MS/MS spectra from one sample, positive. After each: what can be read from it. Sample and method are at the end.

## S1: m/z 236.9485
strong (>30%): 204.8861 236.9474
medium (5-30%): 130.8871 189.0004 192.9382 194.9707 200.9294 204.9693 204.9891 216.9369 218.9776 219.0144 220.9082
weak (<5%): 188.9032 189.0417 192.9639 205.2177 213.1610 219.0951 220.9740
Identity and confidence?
Ion formula probably C6H3Cl2N2O4+. This scan alone may not settle the call. RT 18.8 min.

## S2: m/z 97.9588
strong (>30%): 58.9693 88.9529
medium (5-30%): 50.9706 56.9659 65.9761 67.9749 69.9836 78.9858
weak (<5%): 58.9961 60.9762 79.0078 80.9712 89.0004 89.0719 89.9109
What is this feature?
Reads as inorganic or metal-containing ion. RT 19.6 min.

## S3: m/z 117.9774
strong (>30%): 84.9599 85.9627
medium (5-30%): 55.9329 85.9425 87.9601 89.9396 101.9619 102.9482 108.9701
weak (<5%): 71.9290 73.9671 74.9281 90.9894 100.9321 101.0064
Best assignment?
Reads as inorganic or metal-containing ion. RT 18.8 min.

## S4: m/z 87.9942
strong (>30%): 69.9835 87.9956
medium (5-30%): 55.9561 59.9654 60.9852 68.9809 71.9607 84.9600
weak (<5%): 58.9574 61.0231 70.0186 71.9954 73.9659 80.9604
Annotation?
Reads as inorganic or metal-containing ion. RT 21.9 min.

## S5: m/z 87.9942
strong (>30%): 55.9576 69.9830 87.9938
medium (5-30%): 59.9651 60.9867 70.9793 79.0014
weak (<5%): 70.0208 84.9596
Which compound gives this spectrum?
Reads as inorganic or metal-containing ion. RT 24.8 min.

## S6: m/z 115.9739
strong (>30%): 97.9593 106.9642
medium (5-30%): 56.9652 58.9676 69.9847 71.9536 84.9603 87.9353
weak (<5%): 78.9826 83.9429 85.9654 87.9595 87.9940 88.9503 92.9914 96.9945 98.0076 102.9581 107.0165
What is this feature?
Reads as inorganic or metal-containing ion. RT 22.7 min.

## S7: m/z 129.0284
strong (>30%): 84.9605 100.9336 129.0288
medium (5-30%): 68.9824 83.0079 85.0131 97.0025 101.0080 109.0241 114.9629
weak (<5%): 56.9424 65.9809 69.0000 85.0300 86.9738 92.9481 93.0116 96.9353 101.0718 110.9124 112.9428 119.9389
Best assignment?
Reads as inorganic or metal-containing ion. RT 23.6 min.

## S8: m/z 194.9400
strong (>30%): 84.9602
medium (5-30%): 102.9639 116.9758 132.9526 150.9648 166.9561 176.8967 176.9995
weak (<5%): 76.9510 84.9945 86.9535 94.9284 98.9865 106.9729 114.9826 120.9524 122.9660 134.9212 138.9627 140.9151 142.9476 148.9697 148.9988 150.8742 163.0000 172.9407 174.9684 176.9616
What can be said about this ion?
Reads as inorganic or metal-containing ion. RT 24.9 min.

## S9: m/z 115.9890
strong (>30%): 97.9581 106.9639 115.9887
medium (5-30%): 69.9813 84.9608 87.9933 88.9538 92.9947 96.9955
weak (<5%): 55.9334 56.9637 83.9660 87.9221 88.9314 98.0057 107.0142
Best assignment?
Reads as inorganic or metal-containing ion. RT 23.3 min.

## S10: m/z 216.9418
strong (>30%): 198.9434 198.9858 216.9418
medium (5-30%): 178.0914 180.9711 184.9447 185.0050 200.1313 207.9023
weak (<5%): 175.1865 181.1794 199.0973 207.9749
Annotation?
Reads as inorganic or metal-containing ion. RT 21.3 min.

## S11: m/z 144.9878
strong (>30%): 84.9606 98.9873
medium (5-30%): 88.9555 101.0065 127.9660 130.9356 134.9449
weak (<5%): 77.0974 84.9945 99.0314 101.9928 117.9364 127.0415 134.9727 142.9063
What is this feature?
Reads as inorganic or metal-containing ion. RT 23.6 min.

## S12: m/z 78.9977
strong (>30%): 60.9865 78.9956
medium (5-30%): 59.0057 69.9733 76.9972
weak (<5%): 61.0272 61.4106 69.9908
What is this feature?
Reads as inorganic or metal-containing ion. RT 24.9 min.

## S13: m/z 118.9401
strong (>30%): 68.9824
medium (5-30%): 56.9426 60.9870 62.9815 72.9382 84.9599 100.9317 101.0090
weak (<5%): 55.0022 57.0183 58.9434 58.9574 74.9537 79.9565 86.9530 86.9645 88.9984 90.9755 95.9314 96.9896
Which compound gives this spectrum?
Reads as inorganic or metal-containing ion. RT 20.3 min.

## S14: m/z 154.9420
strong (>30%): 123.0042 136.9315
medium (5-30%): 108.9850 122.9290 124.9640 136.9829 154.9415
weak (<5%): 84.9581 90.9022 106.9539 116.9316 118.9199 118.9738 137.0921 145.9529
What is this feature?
Reads as inorganic or metal-containing ion. RT 19.4 min.

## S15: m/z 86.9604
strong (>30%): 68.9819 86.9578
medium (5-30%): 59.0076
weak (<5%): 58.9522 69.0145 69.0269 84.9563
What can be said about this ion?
Reads as inorganic or metal-containing ion. RT 18.7 min.

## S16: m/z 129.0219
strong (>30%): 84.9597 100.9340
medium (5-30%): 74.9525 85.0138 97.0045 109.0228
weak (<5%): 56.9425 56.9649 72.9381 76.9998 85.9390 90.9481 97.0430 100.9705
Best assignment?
Reads as inorganic or metal-containing ion. RT 19.4 min.

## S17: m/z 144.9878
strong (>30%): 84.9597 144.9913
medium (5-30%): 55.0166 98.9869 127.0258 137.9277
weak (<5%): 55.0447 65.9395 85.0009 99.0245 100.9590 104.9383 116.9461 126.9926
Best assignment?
Reads as inorganic or metal-containing ion. RT 24.7 min.

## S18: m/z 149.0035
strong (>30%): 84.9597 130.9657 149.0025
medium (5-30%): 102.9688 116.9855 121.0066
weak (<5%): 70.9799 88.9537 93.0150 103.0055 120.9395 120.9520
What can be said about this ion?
Reads as inorganic or metal-containing ion. RT 22.8 min.

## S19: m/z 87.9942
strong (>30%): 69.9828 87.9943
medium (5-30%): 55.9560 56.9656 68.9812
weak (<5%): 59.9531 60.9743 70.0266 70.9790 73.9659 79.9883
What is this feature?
Reads as inorganic or metal-containing ion. RT 23.6 min.

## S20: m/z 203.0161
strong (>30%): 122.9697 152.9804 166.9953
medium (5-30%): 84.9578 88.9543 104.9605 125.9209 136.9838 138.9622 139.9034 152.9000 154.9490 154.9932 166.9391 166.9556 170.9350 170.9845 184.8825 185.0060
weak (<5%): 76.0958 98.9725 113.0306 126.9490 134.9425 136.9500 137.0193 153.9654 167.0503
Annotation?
Reads as inorganic or metal-containing ion. RT 20.6 min.

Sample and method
Sample origin: Mus musculus
MS platform: 6545 Q-TOF LC/MS
Preparation in this study: BALF extracted with chloroform-methanol-water (1:3:1); LC-MS/MS on Agilent 6545 Q-TOF, Poroshell 120 SB-C18 column (2.1 x 100 mm, 2.7 um), positive electrospray.
Latitude and longitude as deposited: 40.00 N, 83.02 W
Extract: chloroform-methanol-water (1:3:1)
Treatment: sham
Material: bronchoalveolar lavage fluid
Health: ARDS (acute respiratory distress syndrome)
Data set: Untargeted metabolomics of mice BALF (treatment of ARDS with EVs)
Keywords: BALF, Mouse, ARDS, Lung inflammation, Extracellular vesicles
